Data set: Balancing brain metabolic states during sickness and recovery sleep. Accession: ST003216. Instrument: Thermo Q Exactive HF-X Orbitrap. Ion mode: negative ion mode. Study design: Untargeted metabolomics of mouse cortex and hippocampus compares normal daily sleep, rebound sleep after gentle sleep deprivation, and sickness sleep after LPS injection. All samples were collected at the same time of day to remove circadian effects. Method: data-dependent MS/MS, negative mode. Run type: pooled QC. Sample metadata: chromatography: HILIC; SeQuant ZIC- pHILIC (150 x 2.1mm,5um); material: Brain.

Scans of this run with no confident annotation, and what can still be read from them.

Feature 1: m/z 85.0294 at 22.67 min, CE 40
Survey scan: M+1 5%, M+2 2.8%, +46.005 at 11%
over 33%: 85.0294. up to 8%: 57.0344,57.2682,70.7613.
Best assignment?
Composition C4H5O2-; not identified further. This scan alone may not settle the call.

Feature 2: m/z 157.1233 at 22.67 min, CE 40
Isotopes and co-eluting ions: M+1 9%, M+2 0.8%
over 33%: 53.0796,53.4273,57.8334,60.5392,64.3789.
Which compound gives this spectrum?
Composition C9H17O2-; not identified further. This scan alone may not settle the call. Much of the strong signal is not assigned to this ion.

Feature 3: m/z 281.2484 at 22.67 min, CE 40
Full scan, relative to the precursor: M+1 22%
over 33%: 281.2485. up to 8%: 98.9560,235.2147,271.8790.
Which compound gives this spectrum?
Composition C18H33O2-; not identified further.

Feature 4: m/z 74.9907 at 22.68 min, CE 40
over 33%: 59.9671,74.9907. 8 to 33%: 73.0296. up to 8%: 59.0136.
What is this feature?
Ion C2H3OS-, likely [M-H]- of C2H4OS; structure open. Confidence 0.88. The spectrum may be mixed.
Possible structures for C2H4OS [M-H]- (probability): 0.55 Thioacetic acid, CC(=O)S; 0.45 not listed

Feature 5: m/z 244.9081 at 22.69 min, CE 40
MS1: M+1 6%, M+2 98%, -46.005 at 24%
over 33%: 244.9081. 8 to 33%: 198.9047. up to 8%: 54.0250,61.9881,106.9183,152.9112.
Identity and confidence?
Reads as inorganic or metal-containing ion. Confidence 0.80.

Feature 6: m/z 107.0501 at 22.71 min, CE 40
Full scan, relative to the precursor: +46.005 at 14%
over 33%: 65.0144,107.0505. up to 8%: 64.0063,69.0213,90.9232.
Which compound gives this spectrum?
Composition C7H7O-; not identified further. Possibly formed in the source.

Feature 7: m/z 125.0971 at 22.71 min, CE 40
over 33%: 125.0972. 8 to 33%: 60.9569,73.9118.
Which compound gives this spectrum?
Composition C8H13O-; not identified further. Possibly formed in the source. The spectrum may be mixed.

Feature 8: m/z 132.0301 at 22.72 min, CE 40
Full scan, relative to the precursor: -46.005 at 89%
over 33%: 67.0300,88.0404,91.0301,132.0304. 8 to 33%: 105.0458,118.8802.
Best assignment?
Composition C4H6NO4-; not identified further.

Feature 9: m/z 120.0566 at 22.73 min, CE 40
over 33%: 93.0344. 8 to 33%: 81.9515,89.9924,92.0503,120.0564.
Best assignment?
Ion formula probably C6H6N3-.

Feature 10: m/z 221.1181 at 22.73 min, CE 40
over 33%: 93.0346 [C6H5O- (loss of C7H12O2)],137.0244 [C7H5O3- (loss of C6H12)],221.1207 [C13H17O3- precursor]. 8 to 33%: 91.0191,99.0815 [C6H11O- (loss of C7H6O2)],206.1270.
What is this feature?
[M-H]- of C13H18O3; a weak lead is Hexyl salicylate, CCCCCCOC(=O)c1ccccc1O or something close to it. Class: Benzene and substituted derivatives. Confidence 0.51. The spectrum may be mixed.
Possible structures for C13H18O3 [M-H]- (probability): 0.41 Hexyl salicylate, CCCCCCOC(=O)c1ccccc1O; 0.59 not listed

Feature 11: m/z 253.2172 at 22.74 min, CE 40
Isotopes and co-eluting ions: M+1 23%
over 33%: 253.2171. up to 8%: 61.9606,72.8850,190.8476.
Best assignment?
Composition C16H29O2-; not identified further.

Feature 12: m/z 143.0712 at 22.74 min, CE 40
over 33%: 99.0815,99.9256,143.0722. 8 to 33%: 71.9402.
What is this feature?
Composition C7H11O3-; not identified further. The spectrum may be mixed.

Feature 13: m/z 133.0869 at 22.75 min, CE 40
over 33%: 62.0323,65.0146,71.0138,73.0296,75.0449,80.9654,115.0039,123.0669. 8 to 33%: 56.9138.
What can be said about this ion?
Ion formula probably C6H13O3-. The spectrum may be mixed.

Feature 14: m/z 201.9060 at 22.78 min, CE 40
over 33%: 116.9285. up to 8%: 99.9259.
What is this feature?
Reads as inorganic or metal-containing ion. Confidence 0.65.

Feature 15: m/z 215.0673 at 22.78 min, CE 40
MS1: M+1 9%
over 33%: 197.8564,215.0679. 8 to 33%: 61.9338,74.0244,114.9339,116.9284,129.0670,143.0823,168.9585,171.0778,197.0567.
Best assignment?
Losses from the precursor: H2O to 197.0567, CO2 to 171.0778, C3H2O3 to 129.0670. No confident formula. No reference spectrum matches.

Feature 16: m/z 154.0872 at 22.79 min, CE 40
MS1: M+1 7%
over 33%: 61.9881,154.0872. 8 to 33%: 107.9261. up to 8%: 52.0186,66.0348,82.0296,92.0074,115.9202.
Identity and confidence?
Ion formula probably C8H12NO2-.

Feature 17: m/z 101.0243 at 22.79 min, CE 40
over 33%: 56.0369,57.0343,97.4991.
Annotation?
Composition C4H5O3-; not identified further. This scan alone may not settle the call. The spectrum may be mixed.

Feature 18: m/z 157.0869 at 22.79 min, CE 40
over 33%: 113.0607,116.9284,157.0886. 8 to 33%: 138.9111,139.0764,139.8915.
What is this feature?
Ion C8H13O3-, likely [M-H]- of C8H14O3; structure open. The spectrum may be mixed.

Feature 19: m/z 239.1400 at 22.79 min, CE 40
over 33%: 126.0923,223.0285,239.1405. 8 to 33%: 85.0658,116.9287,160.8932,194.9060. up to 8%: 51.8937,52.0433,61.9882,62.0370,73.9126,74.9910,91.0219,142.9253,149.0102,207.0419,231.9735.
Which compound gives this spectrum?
No confident formula. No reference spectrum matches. The spectrum may be mixed.

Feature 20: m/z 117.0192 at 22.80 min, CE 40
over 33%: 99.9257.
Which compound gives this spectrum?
Composition C4H5O4-; not identified further. The spectrum may be mixed.

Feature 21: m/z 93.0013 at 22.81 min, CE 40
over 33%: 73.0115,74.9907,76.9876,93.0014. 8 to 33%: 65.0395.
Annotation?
Ion formula probably C2H5O2S-. This ion alone may not settle the call. The spectrum may be mixed.

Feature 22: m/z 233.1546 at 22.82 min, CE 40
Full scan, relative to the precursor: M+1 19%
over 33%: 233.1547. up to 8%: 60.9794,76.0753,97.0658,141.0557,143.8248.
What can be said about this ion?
Composition C15H21O2-; not identified further.
